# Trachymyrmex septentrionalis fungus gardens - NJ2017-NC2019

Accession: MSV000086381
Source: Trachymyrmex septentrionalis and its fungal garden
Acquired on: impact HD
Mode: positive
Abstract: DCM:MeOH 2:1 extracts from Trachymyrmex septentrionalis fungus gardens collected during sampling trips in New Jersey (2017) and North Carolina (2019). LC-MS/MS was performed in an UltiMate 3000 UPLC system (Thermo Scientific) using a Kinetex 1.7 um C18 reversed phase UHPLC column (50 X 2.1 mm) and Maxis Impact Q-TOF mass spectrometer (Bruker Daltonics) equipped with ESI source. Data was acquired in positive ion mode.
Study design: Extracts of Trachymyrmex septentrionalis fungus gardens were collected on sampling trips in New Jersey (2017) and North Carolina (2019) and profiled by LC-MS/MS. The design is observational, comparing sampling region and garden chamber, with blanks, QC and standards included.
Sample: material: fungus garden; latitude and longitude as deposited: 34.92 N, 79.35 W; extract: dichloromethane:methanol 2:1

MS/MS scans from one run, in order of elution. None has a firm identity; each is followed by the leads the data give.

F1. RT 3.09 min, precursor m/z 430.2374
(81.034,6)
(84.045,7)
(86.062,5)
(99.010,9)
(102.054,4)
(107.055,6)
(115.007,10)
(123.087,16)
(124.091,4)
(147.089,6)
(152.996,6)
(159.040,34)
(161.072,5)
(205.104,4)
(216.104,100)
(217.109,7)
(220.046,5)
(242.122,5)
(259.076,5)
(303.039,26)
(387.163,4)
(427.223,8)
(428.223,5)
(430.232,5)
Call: Low-mass fragments fit 84.045 C4H6NO+, 81.034 C5H5O+. No formula scored well. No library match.

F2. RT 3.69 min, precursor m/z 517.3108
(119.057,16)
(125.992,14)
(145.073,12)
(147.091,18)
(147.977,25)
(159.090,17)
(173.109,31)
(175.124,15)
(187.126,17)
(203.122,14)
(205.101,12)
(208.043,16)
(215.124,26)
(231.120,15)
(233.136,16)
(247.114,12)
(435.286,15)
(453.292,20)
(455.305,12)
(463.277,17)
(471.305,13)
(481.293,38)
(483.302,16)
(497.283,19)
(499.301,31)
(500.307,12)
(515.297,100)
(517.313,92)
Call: Neutral losses: CH2O2 to 471.305, 3 H2O to 463.277. No formula scored well. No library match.

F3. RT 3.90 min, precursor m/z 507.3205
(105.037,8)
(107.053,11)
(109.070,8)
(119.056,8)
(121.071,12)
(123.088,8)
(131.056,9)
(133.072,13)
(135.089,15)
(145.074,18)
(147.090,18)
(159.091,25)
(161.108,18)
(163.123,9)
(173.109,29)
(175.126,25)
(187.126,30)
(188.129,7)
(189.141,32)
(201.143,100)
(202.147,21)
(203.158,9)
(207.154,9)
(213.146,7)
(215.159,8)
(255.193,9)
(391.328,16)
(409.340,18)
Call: Low-mass fragments fit 163.123 C10H15N2+, 161.108 C10H13N2+, 159.091 C10H11N2+. Possible markers: 159.091 (tryptophan immonium). No formula scored well. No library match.

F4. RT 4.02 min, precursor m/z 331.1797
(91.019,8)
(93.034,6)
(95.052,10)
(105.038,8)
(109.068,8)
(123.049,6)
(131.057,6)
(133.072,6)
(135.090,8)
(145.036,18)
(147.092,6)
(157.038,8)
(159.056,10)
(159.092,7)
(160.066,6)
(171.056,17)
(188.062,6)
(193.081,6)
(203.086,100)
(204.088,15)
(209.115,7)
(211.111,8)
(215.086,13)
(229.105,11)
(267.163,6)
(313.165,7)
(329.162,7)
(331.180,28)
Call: Low-mass fragments fit 159.092 C10H11N2+, 147.092 C9H11N2+. No formula scored well. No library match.

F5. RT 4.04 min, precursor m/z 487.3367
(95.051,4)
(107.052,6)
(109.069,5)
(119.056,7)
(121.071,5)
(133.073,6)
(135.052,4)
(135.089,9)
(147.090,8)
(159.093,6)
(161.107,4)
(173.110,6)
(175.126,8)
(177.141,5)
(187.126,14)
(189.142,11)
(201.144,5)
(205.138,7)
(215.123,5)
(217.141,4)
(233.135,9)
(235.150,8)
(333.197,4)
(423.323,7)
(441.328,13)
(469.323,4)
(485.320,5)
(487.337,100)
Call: No formula scored well. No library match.

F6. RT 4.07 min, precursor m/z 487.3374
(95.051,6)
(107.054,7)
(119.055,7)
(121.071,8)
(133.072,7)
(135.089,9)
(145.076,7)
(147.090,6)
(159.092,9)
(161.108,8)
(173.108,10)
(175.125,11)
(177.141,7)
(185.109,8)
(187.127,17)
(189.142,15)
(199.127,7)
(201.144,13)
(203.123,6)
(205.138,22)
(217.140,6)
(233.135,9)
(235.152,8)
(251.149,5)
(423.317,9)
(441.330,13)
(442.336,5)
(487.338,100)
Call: Low-mass fragments fit 159.092 C10H11N2+. Possible markers: 159.092 (tryptophan immonium). No formula scored well. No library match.

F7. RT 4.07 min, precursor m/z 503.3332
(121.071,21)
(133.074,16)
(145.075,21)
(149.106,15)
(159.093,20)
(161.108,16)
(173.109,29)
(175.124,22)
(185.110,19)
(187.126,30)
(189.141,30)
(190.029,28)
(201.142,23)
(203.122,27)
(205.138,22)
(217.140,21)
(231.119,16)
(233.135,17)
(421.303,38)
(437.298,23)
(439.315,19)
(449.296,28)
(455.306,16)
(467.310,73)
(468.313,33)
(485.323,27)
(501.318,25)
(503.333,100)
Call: Neutral losses: H2O to 485.323, 2 H2O to 467.310, CH2O2 + H2O to 439.315. Low-mass fragments fit 161.108 C10H13N2+. No formula scored well. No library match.

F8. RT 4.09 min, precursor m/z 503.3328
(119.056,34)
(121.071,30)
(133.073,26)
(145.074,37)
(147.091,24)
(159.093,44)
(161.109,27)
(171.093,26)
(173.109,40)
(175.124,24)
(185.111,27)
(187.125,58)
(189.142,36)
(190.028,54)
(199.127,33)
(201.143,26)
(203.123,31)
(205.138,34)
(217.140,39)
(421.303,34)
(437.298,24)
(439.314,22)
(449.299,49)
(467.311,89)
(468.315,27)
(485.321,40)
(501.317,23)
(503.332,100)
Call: Neutral losses: H2O to 485.321, 2 H2O to 467.311. No formula scored well. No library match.

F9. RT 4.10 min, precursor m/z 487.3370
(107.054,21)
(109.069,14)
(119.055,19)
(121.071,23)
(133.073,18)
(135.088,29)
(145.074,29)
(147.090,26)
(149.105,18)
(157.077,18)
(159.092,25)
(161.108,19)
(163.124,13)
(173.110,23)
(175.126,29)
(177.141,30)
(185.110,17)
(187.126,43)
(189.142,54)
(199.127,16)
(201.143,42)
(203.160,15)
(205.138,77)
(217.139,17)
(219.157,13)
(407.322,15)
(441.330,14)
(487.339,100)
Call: Neutral losses: CH2O2 to 441.330. Low-mass fragments fit 161.108 C10H13N2+, 159.092 C10H11N2+. Possible markers: 159.092 (tryptophan immonium). No formula scored well. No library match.

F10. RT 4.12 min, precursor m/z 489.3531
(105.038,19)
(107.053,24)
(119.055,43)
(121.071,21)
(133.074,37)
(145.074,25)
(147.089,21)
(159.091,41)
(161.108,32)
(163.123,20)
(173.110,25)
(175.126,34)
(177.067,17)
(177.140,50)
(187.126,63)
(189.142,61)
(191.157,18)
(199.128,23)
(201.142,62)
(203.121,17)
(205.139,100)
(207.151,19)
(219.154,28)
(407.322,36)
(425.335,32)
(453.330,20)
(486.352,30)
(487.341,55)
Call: Neutral losses: 2 H2O to 453.330. Low-mass fragments fit 163.123 C10H15N2+. No formula scored well. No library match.

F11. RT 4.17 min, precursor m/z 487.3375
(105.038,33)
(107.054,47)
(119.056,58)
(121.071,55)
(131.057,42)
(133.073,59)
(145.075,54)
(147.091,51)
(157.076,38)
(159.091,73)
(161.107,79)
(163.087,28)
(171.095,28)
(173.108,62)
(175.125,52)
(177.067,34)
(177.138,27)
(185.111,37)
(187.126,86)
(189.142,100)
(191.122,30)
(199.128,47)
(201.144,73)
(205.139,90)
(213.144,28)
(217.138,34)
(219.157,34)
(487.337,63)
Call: Low-mass fragments fit 157.076 C10H9N2+. No formula scored well. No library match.

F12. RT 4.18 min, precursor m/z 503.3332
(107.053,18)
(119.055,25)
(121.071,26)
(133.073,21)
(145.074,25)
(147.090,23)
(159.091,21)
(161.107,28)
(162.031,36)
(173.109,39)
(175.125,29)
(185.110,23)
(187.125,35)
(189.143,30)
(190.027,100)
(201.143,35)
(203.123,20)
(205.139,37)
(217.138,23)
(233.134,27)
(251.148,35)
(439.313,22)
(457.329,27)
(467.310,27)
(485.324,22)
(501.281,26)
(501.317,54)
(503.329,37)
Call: Neutral losses: 2 H2O to 467.310. Low-mass fragments fit 161.107 C10H13N2+. No formula scored well. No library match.

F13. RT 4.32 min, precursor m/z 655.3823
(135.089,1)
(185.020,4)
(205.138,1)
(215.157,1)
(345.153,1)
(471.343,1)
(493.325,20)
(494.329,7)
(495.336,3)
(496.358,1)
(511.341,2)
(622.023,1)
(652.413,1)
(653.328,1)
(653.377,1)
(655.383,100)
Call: C36H56NaO9+; most likely C36H56O9 as [M+Na]+. No structure assigned.

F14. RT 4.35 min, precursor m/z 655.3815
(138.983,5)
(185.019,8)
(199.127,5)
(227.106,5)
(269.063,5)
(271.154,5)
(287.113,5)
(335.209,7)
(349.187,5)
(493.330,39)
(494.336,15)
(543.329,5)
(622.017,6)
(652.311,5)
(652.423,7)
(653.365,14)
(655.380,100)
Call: Best ion formula, uncertain: C36H56NaO9+. A better scan would help confirm this.

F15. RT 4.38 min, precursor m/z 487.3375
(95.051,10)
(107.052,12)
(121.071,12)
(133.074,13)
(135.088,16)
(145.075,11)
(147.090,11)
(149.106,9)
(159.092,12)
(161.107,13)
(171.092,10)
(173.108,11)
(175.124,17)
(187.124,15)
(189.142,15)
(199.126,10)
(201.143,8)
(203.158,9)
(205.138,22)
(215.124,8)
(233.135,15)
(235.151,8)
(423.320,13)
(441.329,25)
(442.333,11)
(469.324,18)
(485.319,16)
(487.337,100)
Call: Neutral losses: CH2O2 + H2O to 423.320. Low-mass fragments fit 173.108 C11H13N2+, 161.107 C10H13N2+, 159.092 C10H11N2+. Possible markers: 159.092 (tryptophan immonium). No formula scored well. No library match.

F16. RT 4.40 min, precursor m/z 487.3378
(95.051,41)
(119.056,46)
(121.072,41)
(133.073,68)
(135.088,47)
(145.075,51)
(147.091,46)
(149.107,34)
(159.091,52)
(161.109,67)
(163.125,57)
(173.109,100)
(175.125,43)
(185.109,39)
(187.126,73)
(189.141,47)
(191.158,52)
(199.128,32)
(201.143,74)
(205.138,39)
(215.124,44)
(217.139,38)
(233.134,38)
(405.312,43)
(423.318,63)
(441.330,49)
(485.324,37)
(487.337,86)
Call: Low-mass fragments fit 159.091 C10H11N2+, 149.107 C9H13N2+. Possible markers: 159.091 (tryptophan immonium). No formula scored well. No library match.

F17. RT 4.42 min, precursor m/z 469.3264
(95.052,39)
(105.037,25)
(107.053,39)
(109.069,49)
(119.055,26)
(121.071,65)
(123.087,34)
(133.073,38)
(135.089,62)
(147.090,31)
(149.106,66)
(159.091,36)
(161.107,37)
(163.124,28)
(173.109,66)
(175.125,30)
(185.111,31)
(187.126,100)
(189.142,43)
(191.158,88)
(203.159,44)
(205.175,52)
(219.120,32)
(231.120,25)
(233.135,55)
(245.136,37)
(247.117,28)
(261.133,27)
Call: Low-mass fragments fit 161.107 C10H13N2+. No formula scored well. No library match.

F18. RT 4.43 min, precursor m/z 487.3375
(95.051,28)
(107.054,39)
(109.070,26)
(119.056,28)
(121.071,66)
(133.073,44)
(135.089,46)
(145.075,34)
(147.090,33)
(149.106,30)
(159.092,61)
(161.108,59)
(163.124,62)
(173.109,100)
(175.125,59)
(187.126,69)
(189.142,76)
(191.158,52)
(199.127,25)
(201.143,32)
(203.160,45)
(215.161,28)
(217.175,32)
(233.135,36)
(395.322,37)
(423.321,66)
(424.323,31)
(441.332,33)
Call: Neutral losses: CH2O2 to 441.332, CH2O2 + H2O to 423.321. Low-mass fragments fit 159.092 C10H11N2+. Possible markers: 159.092 (tryptophan immonium). No formula scored well. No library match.

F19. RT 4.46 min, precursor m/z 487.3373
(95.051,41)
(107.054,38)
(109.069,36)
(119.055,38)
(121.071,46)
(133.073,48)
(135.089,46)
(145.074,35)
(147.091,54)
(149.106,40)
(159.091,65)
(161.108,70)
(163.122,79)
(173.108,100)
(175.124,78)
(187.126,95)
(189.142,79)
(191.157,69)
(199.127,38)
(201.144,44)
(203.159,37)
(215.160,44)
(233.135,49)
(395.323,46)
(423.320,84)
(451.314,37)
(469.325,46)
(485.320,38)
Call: Neutral losses: 2 H2O to 451.314, CH2O2 + H2O to 423.320. Low-mass fragments fit 161.108 C10H13N2+. No formula scored well. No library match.
